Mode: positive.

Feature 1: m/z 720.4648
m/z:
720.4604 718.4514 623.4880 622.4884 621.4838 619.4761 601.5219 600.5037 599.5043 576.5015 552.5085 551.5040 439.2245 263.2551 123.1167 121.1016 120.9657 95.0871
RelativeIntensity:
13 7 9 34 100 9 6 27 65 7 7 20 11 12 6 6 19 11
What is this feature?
Low-mass fragments fit 123.1167 C9H15+, 121.1016 C9H13+. Formula: undetermined. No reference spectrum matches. It comes off at 595 s.

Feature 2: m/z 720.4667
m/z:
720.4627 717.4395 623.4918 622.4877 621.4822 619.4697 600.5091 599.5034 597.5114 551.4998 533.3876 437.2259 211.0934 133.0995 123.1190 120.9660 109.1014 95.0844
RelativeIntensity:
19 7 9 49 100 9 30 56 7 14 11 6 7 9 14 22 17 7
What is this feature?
Low-mass fragments fit 109.1014 C8H13+. Formula: undetermined. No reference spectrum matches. It comes off at 598 s.

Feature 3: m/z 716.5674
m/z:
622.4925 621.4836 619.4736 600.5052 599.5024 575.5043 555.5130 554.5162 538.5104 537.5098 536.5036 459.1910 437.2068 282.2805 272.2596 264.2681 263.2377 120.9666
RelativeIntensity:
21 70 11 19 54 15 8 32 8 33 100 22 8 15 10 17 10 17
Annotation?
C40H78NO9+; most likely C40H77NO9 as [M+H]+. No structure assigned. It comes off at 602 s.

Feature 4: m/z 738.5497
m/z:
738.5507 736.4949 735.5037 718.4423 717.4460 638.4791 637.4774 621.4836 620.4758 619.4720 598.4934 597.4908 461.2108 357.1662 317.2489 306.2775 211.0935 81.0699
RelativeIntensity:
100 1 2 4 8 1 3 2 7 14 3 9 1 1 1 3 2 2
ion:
[C40H77NNaO9+ precursor] - - - - - - - - - - - - - - [C18H37NNaO+] [C9H16NaO4+] [C6H9+]
What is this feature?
Best ion formula, uncertain: C40H77NNaO9+. This ion alone may not settle the call. It comes off at 605 s.

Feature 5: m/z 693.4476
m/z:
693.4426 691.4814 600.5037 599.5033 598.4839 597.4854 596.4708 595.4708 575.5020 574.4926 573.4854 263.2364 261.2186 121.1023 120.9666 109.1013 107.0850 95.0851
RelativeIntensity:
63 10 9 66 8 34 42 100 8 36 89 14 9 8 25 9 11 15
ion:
[C37H67NaO8P+ precursor] - - - - [C37H66NaO4+] - [C37H64NaO4+] - - [C35H66NaO4+] [C18H31O+] [C16H30NaO+] - - [C8H13+] [C8H11+] [C7H11+]
Which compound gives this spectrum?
C37H67NaO8P+; most likely C37H67O8P as [M+Na]+. No structure assigned. It comes off at 614 s.

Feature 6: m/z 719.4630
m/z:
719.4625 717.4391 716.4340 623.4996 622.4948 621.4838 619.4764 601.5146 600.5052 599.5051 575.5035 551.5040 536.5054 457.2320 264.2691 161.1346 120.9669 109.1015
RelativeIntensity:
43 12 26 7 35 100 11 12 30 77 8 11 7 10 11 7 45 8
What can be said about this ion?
Composition C39H69NaO8P+; not identified further. This ion alone may not settle the call. It comes off at 614 s.

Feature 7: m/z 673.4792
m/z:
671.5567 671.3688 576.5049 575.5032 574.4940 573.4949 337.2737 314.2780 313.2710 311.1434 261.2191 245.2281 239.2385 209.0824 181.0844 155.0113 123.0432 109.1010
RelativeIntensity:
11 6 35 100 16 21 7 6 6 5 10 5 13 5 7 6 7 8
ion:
- - - [C37H67O4+] [C37H66O4+•] - [C21H37O3+] - - - - - - - - [C3H8O5P+] [C7H7O2+] [C8H13+]
Identity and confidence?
A weak lead: PA 34:2, C37H69O8P, [M+H]+. This ion alone may not settle the call. It comes off at 661 s.

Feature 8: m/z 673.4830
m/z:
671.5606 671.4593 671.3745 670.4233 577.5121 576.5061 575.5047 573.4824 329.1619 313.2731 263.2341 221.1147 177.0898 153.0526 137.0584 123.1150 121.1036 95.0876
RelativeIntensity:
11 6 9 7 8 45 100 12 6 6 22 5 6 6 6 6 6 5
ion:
- - - - - - [C37H67O4+] - - [C19H37O3+] - - - - - - - -
Which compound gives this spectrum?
Best ion formula, uncertain: C37H70O8P+. The call may need more than this one scan. It comes off at 679 s.

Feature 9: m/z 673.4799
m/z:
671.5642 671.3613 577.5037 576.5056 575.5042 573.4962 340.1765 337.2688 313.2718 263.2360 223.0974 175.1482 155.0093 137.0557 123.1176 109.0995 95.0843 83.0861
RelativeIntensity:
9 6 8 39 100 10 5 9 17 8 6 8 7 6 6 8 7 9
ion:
- - - - [C37H67O4+] - - - - [C18H31O+] [C12H15O4+] [C13H19+] - - [C9H15+] - - [C6H11+]
Annotation?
A weak lead: PA 34:2, C37H69O8P, [M+H]+. This ion alone may not settle the call. It comes off at 680 s.

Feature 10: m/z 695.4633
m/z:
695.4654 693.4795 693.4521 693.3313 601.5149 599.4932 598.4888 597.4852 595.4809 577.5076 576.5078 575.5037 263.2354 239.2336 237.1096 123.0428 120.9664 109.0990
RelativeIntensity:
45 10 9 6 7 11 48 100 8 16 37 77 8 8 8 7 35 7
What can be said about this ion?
C37H69NaO8P+; most likely C37H69O8P as [M+Na]+. No structure assigned. It comes off at 687 s.

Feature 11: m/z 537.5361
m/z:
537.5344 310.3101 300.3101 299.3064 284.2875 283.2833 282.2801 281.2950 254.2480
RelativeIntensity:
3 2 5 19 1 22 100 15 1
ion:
[C34H69N2O2+ precursor] - - [C18H39N2O+] - - [C18H36NO+] [C18H37N2+] -
What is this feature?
[M+H]+ of C34H68N2O2; a weak lead is N-[2-(hexadecanoylamino)ethyl]hexadecanamide, CCCCCCCCCCCCCCCC(=O)NCCNC(=O)CCCCCCCCCCCCCCC or something close to it. It comes off at 716 s.
Ranked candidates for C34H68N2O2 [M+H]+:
N-[2-(hexadecanoylamino)ethyl]hexadecanamide, CCCCCCCCCCCCCCCC(=O)NCCNC(=O)CCCCCCCCCCCCCCC, p=0.68
other, p=0.32

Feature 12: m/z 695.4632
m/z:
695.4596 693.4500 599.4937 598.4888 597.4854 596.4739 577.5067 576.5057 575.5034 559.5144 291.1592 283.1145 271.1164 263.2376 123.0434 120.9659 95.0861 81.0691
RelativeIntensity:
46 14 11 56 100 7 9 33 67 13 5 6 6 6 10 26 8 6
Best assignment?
C37H69NaO8P+; most likely C37H69O8P as [M+Na]+. No structure assigned. It comes off at 719 s.

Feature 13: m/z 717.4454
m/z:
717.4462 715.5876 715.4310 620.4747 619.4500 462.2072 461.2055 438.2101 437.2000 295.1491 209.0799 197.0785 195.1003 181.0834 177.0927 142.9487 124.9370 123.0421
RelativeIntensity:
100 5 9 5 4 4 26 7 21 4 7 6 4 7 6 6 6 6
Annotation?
Best ion formula, uncertain: C39H67NaO8P+. This scan alone may not settle the call. It comes off at 724 s.

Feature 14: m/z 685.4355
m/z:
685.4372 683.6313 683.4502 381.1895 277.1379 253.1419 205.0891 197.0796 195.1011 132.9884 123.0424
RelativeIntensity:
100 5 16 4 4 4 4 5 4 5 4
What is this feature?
Reads as siloxane background ion. This scan alone may not settle the call. It comes off at 742 s.

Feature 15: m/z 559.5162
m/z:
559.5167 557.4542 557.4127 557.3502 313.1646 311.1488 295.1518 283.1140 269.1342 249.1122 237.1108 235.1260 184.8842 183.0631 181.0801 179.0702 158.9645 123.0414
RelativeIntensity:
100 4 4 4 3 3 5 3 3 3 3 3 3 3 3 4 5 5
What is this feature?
Best ion formula, uncertain: C34H68N2NaO2+. This ion alone may not settle the call. It comes off at 743 s.

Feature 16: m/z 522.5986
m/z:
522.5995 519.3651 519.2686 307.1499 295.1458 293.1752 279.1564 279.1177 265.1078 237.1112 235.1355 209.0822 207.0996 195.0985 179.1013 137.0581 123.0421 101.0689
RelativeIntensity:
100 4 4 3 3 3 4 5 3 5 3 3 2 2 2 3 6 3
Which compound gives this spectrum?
Best ion formula, uncertain: C36H76N+. This scan alone may not settle the call. It comes off at 771 s.

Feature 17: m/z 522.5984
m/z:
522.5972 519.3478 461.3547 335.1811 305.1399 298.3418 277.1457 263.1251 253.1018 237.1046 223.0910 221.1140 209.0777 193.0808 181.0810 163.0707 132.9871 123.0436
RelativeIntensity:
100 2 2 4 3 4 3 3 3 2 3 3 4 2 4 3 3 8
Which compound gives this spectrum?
Best ion formula, uncertain: C36H76N+. This scan alone may not settle the call. It comes off at 775 s.

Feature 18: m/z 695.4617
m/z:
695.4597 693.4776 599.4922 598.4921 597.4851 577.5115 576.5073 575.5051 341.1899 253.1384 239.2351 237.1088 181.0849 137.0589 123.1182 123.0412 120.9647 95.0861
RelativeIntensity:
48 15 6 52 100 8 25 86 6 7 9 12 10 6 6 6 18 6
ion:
[C37H69NaO8P+ precursor] - - [C37H67NaO4+•] [C37H66NaO4+] - - - - - - [C11H18NaO4+] [C10H13O3+] [C8H9O2+] - [C5H8NaO2+] - [C7H11+]
Annotation?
C37H69NaO8P+; most likely C37H69O8P as [M+Na]+. No structure assigned. Likely class: Glycerophospholipids. This scan alone may not settle the call. It comes off at 782 s.

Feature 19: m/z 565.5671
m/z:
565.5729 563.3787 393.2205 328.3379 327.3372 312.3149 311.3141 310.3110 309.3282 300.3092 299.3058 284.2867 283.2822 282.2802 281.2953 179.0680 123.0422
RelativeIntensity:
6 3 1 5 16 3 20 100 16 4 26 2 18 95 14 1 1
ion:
[C36H73N2O2+ precursor] - - - [C20H43N2O+] - - [C20H40NO+] - - [C18H39N2O+] - - [C18H36NO+] [C18H37N2+] - -
Identity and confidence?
[M+H]+ of C36H72N2O2; a weak lead is N-[2-(hexadecanoylamino)ethyl]octadecanamide, CCCCCCCCCCCCCCCCCC(=O)NCCNC(=O)CCCCCCCCCCCCCCC or something close to it. It comes off at 783 s.
Ranked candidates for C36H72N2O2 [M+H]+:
N-[2-(hexadecanoylamino)ethyl]octadecanamide, CCCCCCCCCCCCCCCCCC(=O)NCCNC(=O)CCCCCCCCCCCCCCC, p=0.43
other, p=0.57

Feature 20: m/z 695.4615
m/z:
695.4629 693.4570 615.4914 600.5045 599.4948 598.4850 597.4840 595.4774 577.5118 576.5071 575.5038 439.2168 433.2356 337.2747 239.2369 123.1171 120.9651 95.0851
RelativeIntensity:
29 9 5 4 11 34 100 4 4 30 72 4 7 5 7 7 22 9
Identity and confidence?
C37H69NaO8P+; most likely C37H69O8P as [M+Na]+. No structure assigned. It comes off at 786 s.

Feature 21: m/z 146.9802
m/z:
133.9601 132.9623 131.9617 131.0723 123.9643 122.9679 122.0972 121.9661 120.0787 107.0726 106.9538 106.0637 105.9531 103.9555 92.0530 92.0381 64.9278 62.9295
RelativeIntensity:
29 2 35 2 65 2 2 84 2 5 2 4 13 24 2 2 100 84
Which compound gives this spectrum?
Reads as inorganic or metal-containing ion. It comes off at 788 s.

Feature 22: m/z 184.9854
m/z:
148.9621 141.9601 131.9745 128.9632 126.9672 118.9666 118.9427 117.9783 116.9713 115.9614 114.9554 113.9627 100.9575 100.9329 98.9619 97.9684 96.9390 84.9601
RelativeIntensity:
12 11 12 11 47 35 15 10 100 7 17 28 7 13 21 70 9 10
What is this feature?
Reads as inorganic or metal-containing ion. It comes off at 797 s.

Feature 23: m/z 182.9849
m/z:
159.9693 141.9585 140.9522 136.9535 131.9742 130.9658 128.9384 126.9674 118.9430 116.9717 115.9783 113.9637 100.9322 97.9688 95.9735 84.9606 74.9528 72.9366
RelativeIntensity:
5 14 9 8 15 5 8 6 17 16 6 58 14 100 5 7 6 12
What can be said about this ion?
Reads as inorganic or metal-containing ion. It comes off at 807 s.

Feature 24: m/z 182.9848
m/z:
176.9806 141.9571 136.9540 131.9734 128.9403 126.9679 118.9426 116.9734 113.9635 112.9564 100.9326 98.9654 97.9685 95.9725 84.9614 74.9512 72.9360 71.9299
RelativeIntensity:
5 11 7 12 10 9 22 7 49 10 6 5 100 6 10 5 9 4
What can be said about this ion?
Reads as inorganic or metal-containing ion. It comes off at 813 s.

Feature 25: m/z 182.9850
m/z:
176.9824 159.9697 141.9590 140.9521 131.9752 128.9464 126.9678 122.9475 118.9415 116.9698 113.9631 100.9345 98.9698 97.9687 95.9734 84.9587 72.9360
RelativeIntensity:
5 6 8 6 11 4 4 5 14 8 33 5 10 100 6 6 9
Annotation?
Reads as inorganic or metal-containing ion. It comes off at 820 s.

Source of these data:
Source given for the study: food metagenome
MS platform: maXis
Preparation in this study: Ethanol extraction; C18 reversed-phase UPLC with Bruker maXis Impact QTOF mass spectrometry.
Material: food
Method: C18 RP-UPLC, Bruker maXis Impact QTOF
Extract: ethanol
Title: ONR - Human Diet - QTOF
